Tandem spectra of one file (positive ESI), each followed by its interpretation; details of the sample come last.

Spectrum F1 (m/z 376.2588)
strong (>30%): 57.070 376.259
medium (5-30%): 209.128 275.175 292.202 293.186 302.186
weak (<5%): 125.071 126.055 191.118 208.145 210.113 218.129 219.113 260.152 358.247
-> Likely CC(C)(C)C(=O)Nc1cc(NC(=O)C(C)(C)C)cc(NC(=O)C(C)(C)C)c1 (C21H33N3O3, [M+H]+). Likely class: Benzene and substituted derivatives. Retention 2.8 min.
Structure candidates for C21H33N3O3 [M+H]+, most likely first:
- CC(C)(C)C(=O)Nc1cc(NC(=O)C(C)(C)C)cc(NC(=O)C(C)(C)C)c1: 75%
- none of these: 25%
Peak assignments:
- m/z 57.070 C4H9+ (*C(C)(C)C)
- m/z 125.071 C6H9N2O+
- m/z 126.055 C6H8NO2+
- m/z 208.145 C11H18N3O+
- m/z 209.128 C11H17N2O2+
- m/z 218.129 C12H16N3O+
- m/z 219.113 C12H15N2O2+
- m/z 275.175 C16H23N2O2+ (*c1cc(NC(=O)C(C)(C)C)cc(NC(=O)C(C)(C)C)c1)
- m/z 292.202 C16H26N3O2+ (*Nc1cc(NC(=O)C(C)(C)C)cc(NC(=O)C(C)(C)C)c1)
- m/z 293.186 C16H25N2O3+ loss of C5H9N
- m/z 302.186 C17H24N3O2+ loss of C4H10O
- m/z 376.259 C21H34N3O3+ (precursor)

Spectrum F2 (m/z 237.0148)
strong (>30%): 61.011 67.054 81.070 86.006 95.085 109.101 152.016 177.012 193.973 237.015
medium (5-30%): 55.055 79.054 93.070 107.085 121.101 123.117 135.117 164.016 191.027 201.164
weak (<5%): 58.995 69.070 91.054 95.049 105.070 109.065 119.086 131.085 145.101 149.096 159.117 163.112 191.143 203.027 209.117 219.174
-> Ion C10H9N2OS2+, likely [M+H]+ of C10H8N2OS2; structure open. Retention 2.8 min.
Structure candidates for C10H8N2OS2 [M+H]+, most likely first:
- 2-(4,5-dihydro-1,3-thiazol-2-yl)-1,3-benzothiazol-6-ol, Oc1ccc2nc(C3=NCCS3)sc2c1: 52%
- 2-(4,5-dihydro-1,3-thiazol-2-yl)-1,2-benzothiazol-3-one, O=c1c2ccccc2sn1C1=NCCS1: 4%
- 2-(4,5-dihydro-1,3-thiazol-2-yl)-1,3-benzothiazol-4-ol, Oc1cccc2sc(C3=NCCS3)nc12: 4%
- none of these: 40%
Peak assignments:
- m/z 58.995 C2H3S+
- m/z 61.011 C2H5S+
- m/z 79.054 C6H7+
- m/z 86.006 C3H4NS+
- m/z 91.054 C7H7+
- m/z 152.016 C7H6NOS+ loss of C3H3NS
- m/z 164.016 C8H6NOS+ loss of C2H3NS
- m/z 177.012 C8H5N2OS+ loss of C2H4S
- m/z 191.027 C9H7N2OS+ loss of CH2S
- m/z 237.015 C10H9N2OS2+ (precursor)

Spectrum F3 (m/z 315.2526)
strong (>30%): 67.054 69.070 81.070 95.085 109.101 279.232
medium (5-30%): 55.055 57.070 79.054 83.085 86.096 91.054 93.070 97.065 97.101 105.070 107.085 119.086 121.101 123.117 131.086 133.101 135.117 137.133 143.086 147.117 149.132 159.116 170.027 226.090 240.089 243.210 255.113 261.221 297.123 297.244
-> Losses from the precursor: 2 H2O to 279.232, 3 H2O to 261.221. Fragments with one fitting formula: 137.133 C10H17+, 123.117 C9H15+, 109.101 C8H13+, 107.085 C8H11+, 105.070 C8H9+, 97.101 C7H13+, 97.065 C6H9O+, 95.085 C7H11+, 93.070 C7H9+, 91.054 C7H7+, 86.096 C5H12N+, 83.085 C6H11+, 81.070 C6H9+, 79.054 C6H7+, 69.070 C5H9+, 67.054 C5H7+, 57.070 C4H9+, 55.055 C4H7+. Retention 2.6 min.

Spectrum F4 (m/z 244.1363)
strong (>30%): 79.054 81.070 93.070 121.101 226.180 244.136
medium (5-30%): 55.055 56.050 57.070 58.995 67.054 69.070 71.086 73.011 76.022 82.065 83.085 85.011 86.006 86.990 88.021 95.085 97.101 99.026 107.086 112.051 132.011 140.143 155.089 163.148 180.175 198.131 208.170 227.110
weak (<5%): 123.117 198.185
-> Ion C12H22NO2S+, likely [M+H]+ of C12H21NO2S; structure open. Retention 2.6 min.
Structure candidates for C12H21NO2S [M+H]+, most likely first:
- CCCCCC=CCC1NC(C(=O)O)CS1 (in silico): 18%
- none of these: 82%
Peak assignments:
- m/z 55.055 C4H7+
- m/z 56.050 C3H6N+
- m/z 57.070 C4H9+
- m/z 58.995 C2H3S+
- m/z 67.054 C5H7+
- m/z 69.070 C5H9+
- m/z 71.086 C5H11+
- m/z 73.011 C3H5S+
- m/z 76.022 C2H6NS+
- m/z 79.054 C6H7+
- m/z 81.070 C6H9+
- m/z 82.065 C5H8N+
- m/z 83.085 C6H11+
- m/z 85.011 C4H5S+
- m/z 86.006 C3H4NS+
- m/z 86.990 C3H3OS+
- m/z 88.021 C3H6NS+
- m/z 93.070 C7H9+
- m/z 95.085 C7H11+
- m/z 97.101 C7H13+
- m/z 99.026 C5H7S+
- m/z 107.086 C8H11+
- m/z 121.101 C9H13+
- m/z 123.117 C9H15+
- m/z 132.011 C4H6NO2S+
- m/z 140.143 C9H18N+
- m/z 155.089 C9H15S+ loss of C3H7NO2
- m/z 163.148 C12H19+ loss of H3NO2S
- m/z 180.175 C12H22N+ loss of O2S
- m/z 198.131 C11H20NS+ loss of CH2O2
- m/z 227.110 C12H19O2S+ loss of NH3
- m/z 244.136 C12H22NO2S+ (precursor)

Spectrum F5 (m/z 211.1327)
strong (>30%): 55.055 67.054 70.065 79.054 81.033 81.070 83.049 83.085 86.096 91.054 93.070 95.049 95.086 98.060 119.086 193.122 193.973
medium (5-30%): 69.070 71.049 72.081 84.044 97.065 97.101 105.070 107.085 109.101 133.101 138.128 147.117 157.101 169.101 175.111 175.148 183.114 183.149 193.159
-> Losses from the precursor: H2O to 193.122, 2 H2O to 175.111, 3 H2O to 157.101, CH2O2 + H2O to 147.117. Fragments with one fitting formula: 147.117 C11H15+, 138.128 C9H16N+, 133.101 C10H13+, 119.086 C9H11+, 109.101 C8H13+, 107.085 C8H11+, 105.070 C8H9+, 97.101 C7H13+, 97.065 C6H9O+, 95.086 C7H11+, 95.049 C6H7O+, 93.070 C7H9+, 91.054 C7H7+, 86.096 C5H12N+, 83.085 C6H11+, 83.049 C5H7O+, 81.070 C6H9+, 81.033 C5H5O+, 79.054 C6H7+, 72.081 C4H10N+, 71.049 C4H7O+, 69.070 C5H9+, 67.054 C5H7+, 55.055 C4H7+. Often a marker: 91.054 (benzyl or tropylium), 86.096 (leucine or isoleucine immonium); isomers are possible. Retention 2.7 min.

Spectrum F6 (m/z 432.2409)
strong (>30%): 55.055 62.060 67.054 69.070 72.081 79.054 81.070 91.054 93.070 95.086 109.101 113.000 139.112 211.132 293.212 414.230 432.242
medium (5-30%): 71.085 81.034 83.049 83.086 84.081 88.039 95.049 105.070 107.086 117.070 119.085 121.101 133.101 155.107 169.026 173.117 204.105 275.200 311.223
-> Ion formula probably C21H38NO6S+. This spectrum alone may not be enough to confirm it. Retention 2.7 min.
Peak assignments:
- m/z 55.055 C4H7+
- m/z 62.060 C2H8NO+
- m/z 67.054 C5H7+
- m/z 69.070 C5H9+
- m/z 71.085 C5H11+
- m/z 72.081 C4H10N+
- m/z 79.054 C6H7+
- m/z 81.034 C5H5O+
- m/z 81.070 C6H9+
- m/z 83.049 C5H7O+
- m/z 83.086 C6H11+
- m/z 84.081 C5H10N+
- m/z 88.039 C3H6NO2+
- m/z 91.054 C7H7+
- m/z 93.070 C7H9+
- m/z 95.049 C6H7O+
- m/z 95.086 C7H11+
- m/z 105.070 C8H9+
- m/z 107.086 C8H11+
- m/z 109.101 C8H13+
- m/z 117.070 C9H9+
- m/z 119.085 C9H11+
- m/z 121.101 C9H13+
- m/z 133.101 C10H13+
- m/z 139.112 C9H15O+
- m/z 155.107 C9H15O2+
- m/z 173.117 C9H17O3+
- m/z 204.105 C9H18NO2S+
- m/z 211.132 C12H19O3+
- m/z 275.200 C18H27O2+
- m/z 293.212 C18H29O3+
- m/z 311.223 C18H31O4+
- m/z 414.230 C21H36NO5S+ loss of H2O
- m/z 432.242 C21H38NO6S+ (precursor)

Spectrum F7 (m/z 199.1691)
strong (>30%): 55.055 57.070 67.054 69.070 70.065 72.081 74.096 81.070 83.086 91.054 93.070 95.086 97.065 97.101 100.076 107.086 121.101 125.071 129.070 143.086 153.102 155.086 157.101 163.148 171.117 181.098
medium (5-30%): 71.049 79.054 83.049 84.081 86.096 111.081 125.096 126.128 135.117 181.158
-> Losses from the precursor: H2O to 181.158, 2 H2O to 163.148. Fragments with one fitting formula: 126.128 C8H16N+, 125.096 C8H13O+, 111.081 C7H11O+, 97.101 C7H13+, 97.065 C6H9O+, 95.086 C7H11+, 83.086 C6H11+, 83.049 C5H7O+, 81.070 C6H9+, 71.049 C4H7O+, 69.070 C5H9+, 67.054 C5H7+, 57.070 C4H9+, 55.055 C4H7+. Retention 2.7 min.

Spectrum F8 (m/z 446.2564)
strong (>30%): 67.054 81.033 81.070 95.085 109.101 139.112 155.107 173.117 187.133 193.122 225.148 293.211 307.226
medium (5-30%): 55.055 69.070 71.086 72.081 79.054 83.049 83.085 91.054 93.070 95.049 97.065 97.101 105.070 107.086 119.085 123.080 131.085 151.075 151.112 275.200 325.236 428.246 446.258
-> Ion formula probably C22H40NO6S+. Retention 2.7 min.
Peak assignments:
- m/z 55.055 C4H7+
- m/z 67.054 C5H7+
- m/z 69.070 C5H9+
- m/z 71.086 C5H11+
- m/z 72.081 C4H10N+
- m/z 79.054 C6H7+
- m/z 81.033 C5H5O+
- m/z 81.070 C6H9+
- m/z 83.049 C5H7O+
- m/z 83.085 C6H11+
- m/z 91.054 C7H7+
- m/z 93.070 C7H9+
- m/z 95.049 C6H7O+
- m/z 95.085 C7H11+
- m/z 97.065 C6H9O+
- m/z 97.101 C7H13+
- m/z 105.070 C8H9+
- m/z 107.086 C8H11+
- m/z 109.101 C8H13+
- m/z 119.085 C9H11+
- m/z 123.080 C8H11O+
- m/z 131.085 C10H11+
- m/z 139.112 C9H15O+
- m/z 151.075 C9H11O2+
- m/z 151.112 C10H15O+
- m/z 155.107 C9H15O2+
- m/z 173.117 C9H17O3+
- m/z 187.133 C10H19O3+
- m/z 193.122 C12H17O2+
- m/z 225.148 C13H21O3+
- m/z 275.200 C18H27O2+
- m/z 293.211 C18H29O3+
- m/z 307.226 C19H31O3+
- m/z 325.236 C19H33O4+
- m/z 428.246 C22H38NO5S+ loss of H2O
- m/z 446.258 C22H40NO6S+ (precursor)

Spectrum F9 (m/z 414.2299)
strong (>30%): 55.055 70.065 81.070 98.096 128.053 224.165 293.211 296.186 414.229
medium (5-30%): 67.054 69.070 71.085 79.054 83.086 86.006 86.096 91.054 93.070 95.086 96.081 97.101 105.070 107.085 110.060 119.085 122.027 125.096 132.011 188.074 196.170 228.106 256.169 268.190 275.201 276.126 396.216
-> Ion formula probably C21H36NO5S+. A better scan would help confirm this. Retention 2.6 min.
Peak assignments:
- m/z 55.055 C4H7+
- m/z 67.054 C5H7+
- m/z 69.070 C5H9+
- m/z 70.065 C4H8N+
- m/z 71.085 C5H11+
- m/z 79.054 C6H7+
- m/z 81.070 C6H9+
- m/z 83.086 C6H11+
- m/z 86.006 C3H4NS+
- m/z 86.096 C5H12N+
- m/z 91.054 C7H7+
- m/z 93.070 C7H9+
- m/z 95.086 C7H11+
- m/z 96.081 C6H10N+
- m/z 97.101 C7H13+
- m/z 98.096 C6H12N+
- m/z 105.070 C8H9+
- m/z 107.085 C8H11+
- m/z 110.060 C6H8NO+
- m/z 119.085 C9H11+
- m/z 122.027 C3H8NO2S+
- m/z 125.096 C8H13O+
- m/z 128.053 C6H10NS+
- m/z 132.011 C4H6NO2S+
- m/z 188.074 C8H14NO2S+
- m/z 196.170 C12H22NO+
- m/z 224.165 C13H22NO2+
- m/z 228.106 C11H18NO2S+
- m/z 268.190 C15H26NO3+
- m/z 275.201 C18H27O2+
- m/z 276.126 C12H22NO4S+
- m/z 293.211 C18H29O3+
- m/z 296.186 C16H26NO4+
- m/z 414.229 C21H36NO5S+ (precursor)

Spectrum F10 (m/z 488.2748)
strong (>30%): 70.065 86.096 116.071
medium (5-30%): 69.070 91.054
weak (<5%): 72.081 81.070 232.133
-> Ion formula probably C26H38N3O6+. Likely class: Carboxylic acids and derivatives. Retention 2.8 min.
Peak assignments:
- m/z 69.070 C5H9+
- m/z 70.065 C4H8N+
- m/z 86.096 C5H12N+
- m/z 91.054 C7H7+
- m/z 116.071 C5H10NO2+

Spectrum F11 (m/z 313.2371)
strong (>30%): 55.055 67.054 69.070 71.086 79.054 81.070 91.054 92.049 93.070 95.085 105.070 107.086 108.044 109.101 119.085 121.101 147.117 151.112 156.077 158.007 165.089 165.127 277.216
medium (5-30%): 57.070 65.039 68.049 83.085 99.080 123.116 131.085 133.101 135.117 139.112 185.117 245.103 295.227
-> Ion formula C18H33O4+; adduct and structure open. Retention 2.7 min.
Peak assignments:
- m/z 55.055 C4H7+
- m/z 57.070 C4H9+
- m/z 65.039 C5H5+
- m/z 67.054 C5H7+
- m/z 69.070 C5H9+
- m/z 71.086 C5H11+
- m/z 79.054 C6H7+
- m/z 81.070 C6H9+
- m/z 83.085 C6H11+
- m/z 91.054 C7H7+
- m/z 93.070 C7H9+
- m/z 95.085 C7H11+
- m/z 99.080 C6H11O+
- m/z 105.070 C8H9+
- m/z 107.086 C8H11+
- m/z 109.101 C8H13+
- m/z 119.085 C9H11+
- m/z 121.101 C9H13+
- m/z 123.116 C9H15+
- m/z 131.085 C10H11+
- m/z 133.101 C10H13+
- m/z 135.117 C10H15+
- m/z 139.112 C9H15O+
- m/z 147.117 C11H15+
- m/z 151.112 C10H15O+
- m/z 165.127 C11H17O+
- m/z 185.117 C10H17O3+
- m/z 277.216 C18H29O2+ loss of 2 H2O
- m/z 295.227 C18H31O3+ loss of H2O

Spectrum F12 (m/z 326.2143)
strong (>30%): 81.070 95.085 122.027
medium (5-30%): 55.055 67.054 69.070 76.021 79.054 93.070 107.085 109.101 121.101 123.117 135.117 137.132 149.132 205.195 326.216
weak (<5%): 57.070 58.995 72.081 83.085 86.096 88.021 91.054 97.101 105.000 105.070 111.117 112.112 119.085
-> Likely S-farnesylcysteine, CC(C)=CCCC(C)=CCCC(C)=CCSCC(N)C(=O)O (C18H31NO2S, [M+H]+). Likely class: Prenol lipids. Retention 2.8 min.
Structure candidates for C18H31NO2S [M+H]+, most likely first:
- S-farnesylcysteine, CC(C)=CCCC(C)=CCCC(C)=CCSCC(N)C(=O)O: 70%
- CC(C)=CCCC(C)=CCCC(C)=CCNC(CS)C(=O)O: 8%
- none of these: 22%
Peak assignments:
- m/z 55.055 C4H7+ (*C=C(C)C)
- m/z 67.054 C5H7+
- m/z 69.070 C5H9+ (*CC=C(C)C)
- m/z 76.021 C2H6NS+
- m/z 79.054 C6H7+
- m/z 81.070 C6H9+
- m/z 93.070 C7H9+
- m/z 95.085 C7H11+
- m/z 107.085 C8H11+
- m/z 109.101 C8H13+
- m/z 121.101 C9H13+
- m/z 122.027 C3H8NO2S+
- m/z 123.117 C9H15+ (*C=C(C)CCC=C(C)C)
- m/z 135.117 C10H15+
- m/z 137.132 C10H17+ (*CC=C(C)CCC=C(C)C)
- m/z 149.132 C11H17+
- m/z 205.195 C15H25+ (*CC=C(C)CCC=C(C)CCC=C(C)C)
- m/z 326.216 C18H32NO2S+ (precursor)

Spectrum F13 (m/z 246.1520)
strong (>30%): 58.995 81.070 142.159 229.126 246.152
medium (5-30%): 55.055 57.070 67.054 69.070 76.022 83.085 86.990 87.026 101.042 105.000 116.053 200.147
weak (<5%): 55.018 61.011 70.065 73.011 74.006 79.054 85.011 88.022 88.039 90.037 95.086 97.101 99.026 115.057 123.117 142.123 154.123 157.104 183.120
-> Likely 2-octyl-1,3-thiazolidine-4-carboxylic acid, CCCCCCCCC1NC(C(=O)O)CS1 (C12H23NO2S, [M+H]+). Retention 2.6 min.
Structure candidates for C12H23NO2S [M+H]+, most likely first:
- 2-octyl-1,3-thiazolidine-4-carboxylic acid, CCCCCCCCC1NC(C(=O)O)CS1: 73%
- none of these: 27%
Peak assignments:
- m/z 55.018 C3H3O+
- m/z 55.055 C4H7+
- m/z 57.070 C4H9+ (*CCCC)
- m/z 58.995 C2H3S+
- m/z 67.054 C5H7+
- m/z 69.070 C5H9+
- m/z 73.011 C3H5S+
- m/z 74.006 C2H4NS+
- m/z 76.022 C2H6NS+
- m/z 79.054 C6H7+
- m/z 81.070 C6H9+
- m/z 83.085 C6H11+
- m/z 86.990 C3H3OS+
- m/z 87.026 C4H7S+
- m/z 88.022 C3H6NS+
- m/z 88.039 C3H6NO2+
- m/z 99.026 C5H7S+
- m/z 101.042 C5H9S+
- m/z 105.000 C3H5O2S+
- m/z 116.053 C5H10NS+
- m/z 123.117 C9H15+
- m/z 142.159 C9H20N+
- m/z 157.104 C9H17S+ loss of C3H7NO2
- m/z 200.147 C11H22NS+ loss of CH2O2
- m/z 229.126 C12H21O2S+ loss of NH3
- m/z 246.152 C12H24NO2S+ (precursor)

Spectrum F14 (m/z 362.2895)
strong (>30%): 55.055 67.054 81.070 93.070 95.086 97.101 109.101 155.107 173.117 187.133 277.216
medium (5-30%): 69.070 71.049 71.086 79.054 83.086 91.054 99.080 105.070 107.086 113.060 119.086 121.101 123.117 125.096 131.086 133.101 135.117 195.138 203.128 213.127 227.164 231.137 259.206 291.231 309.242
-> Ion C19H40NO5+, likely [M+NH4]+ of C19H36O5; structure open. Retention 2.8 min.
Peak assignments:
- m/z 55.055 C4H7+
- m/z 67.054 C5H7+
- m/z 69.070 C5H9+
- m/z 71.049 C4H7O+
- m/z 71.086 C5H11+
- m/z 79.054 C6H7+
- m/z 81.070 C6H9+
- m/z 83.086 C6H11+
- m/z 91.054 C7H7+
- m/z 93.070 C7H9+
- m/z 95.086 C7H11+
- m/z 97.101 C7H13+
- m/z 99.080 C6H11O+
- m/z 105.070 C8H9+
- m/z 107.086 C8H11+
- m/z 109.101 C8H13+
- m/z 113.060 C6H9O2+
- m/z 119.086 C9H11+
- m/z 121.101 C9H13+
- m/z 123.117 C9H15+
- m/z 125.096 C8H13O+
- m/z 131.086 C10H11+
- m/z 133.101 C10H13+
- m/z 135.117 C10H15+
- m/z 155.107 C9H15O2+
- m/z 173.117 C9H17O3+
- m/z 187.133 C10H19O3+
- m/z 195.138 C12H19O2+
- m/z 203.128 C10H19O4+
- m/z 259.206 C18H27O+
- m/z 277.216 C18H29O2+ loss of CH11NO3
- m/z 291.231 C19H31O2+ loss of H9NO3
- m/z 309.242 C19H33O3+ loss of 2 H2O + NH3

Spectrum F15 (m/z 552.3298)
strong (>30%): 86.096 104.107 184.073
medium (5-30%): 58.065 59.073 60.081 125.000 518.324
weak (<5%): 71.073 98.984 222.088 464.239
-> Tentatively the lipid LPC 18:2;O2 (C26H50NO9P, [M+H]+). Retention 2.7 min.
Peak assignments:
- m/z 58.065 C3H8N+
- m/z 60.081 C3H10N+
- m/z 86.096 C5H12N+
- m/z 104.107 C5H14NO+
- m/z 125.000 C2H6O4P+
- m/z 184.073 C5H15NO4P+

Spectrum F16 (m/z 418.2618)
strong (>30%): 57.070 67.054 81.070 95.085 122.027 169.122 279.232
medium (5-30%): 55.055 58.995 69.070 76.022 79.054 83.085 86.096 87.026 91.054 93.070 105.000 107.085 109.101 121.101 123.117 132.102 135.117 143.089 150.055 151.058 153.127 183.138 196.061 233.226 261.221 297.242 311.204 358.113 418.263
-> Ion C21H40NO5S+, likely [M+H]+ of C21H39NO5S; structure open. Retention 2.7 min.
Peak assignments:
- m/z 55.055 C4H7+
- m/z 57.070 C4H9+
- m/z 58.995 C2H3S+
- m/z 67.054 C5H7+
- m/z 69.070 C5H9+
- m/z 76.022 C2H6NS+
- m/z 79.054 C6H7+
- m/z 81.070 C6H9+
- m/z 83.085 C6H11+
- m/z 86.096 C5H12N+
- m/z 87.026 C4H7S+
- m/z 91.054 C7H7+
- m/z 93.070 C7H9+
- m/z 95.085 C7H11+
- m/z 105.000 C3H5O2S+
- m/z 107.085 C8H11+
- m/z 109.101 C8H13+
- m/z 121.101 C9H13+
- m/z 122.027 C3H8NO2S+
- m/z 123.117 C9H15+
- m/z 132.102 C6H14NO2+
- m/z 135.117 C10H15+
- m/z 143.089 C8H15S+
- m/z 150.055 C8H8NO2+
- m/z 151.058 C9H11S+
- m/z 153.127 C10H17O+
- m/z 169.122 C10H17O2+
- m/z 183.138 C11H19O2+
- m/z 196.061 C9H10NO4+
- m/z 233.226 C17H29+
- m/z 261.221 C18H29O+
- m/z 279.232 C18H31O2+
- m/z 297.242 C18H33O3+
- m/z 311.204 C18H31O2S+
- m/z 418.263 C21H40NO5S+ (precursor)

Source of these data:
Organism: Mus musculus
Acquired on: Q Exactive
Material: small intestine tissue
Health: healthy
Distance from anus: 10 cm
Setting: ileum
Treatment: uninfected control
Method: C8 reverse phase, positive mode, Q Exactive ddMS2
Time: 12 days post infection
Title: Mice GIMap Small-Intestine Positive
